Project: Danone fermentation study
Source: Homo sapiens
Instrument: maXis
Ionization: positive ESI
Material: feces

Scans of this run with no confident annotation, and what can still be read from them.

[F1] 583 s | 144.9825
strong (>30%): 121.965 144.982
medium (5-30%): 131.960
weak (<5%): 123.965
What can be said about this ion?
Reads as inorganic or metal-containing ion. (p = 0.80)

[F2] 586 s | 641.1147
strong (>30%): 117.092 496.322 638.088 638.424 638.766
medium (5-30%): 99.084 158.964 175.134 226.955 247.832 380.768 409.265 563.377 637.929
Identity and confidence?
Ion formula probably C30H25O16+. This scan alone may not settle the call. Some main peaks are unassigned, so the spectrum may be mixed.

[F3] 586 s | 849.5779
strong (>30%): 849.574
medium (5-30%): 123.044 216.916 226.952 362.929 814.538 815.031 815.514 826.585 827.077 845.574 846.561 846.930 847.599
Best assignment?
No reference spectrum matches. No formula scored well. Losses from the precursor: H2O + NH3 to 814.538. By mass alone: 123.044 C7H7O2+.

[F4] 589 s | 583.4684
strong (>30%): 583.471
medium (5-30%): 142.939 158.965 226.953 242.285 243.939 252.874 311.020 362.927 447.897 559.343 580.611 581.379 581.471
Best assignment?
Ion formula probably C36H64NaO4+. This ion alone may not settle the call.

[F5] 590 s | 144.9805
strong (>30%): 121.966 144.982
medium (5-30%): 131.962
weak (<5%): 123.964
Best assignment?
Reads as inorganic or metal-containing ion. (p = 0.80)

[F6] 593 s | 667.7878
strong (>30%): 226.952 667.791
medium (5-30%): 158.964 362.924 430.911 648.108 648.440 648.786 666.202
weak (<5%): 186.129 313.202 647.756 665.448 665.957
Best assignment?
Reads as inorganic or metal-containing ion. (p = 0.80)

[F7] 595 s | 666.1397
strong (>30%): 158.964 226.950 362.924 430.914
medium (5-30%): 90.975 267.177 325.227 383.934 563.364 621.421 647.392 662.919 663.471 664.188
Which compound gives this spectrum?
Reads as inorganic or metal-containing ion. (p = 0.80)

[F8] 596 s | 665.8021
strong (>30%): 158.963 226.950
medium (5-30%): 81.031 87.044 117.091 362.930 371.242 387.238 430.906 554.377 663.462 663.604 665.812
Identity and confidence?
Reads as inorganic or metal-containing ion. (p = 0.80)
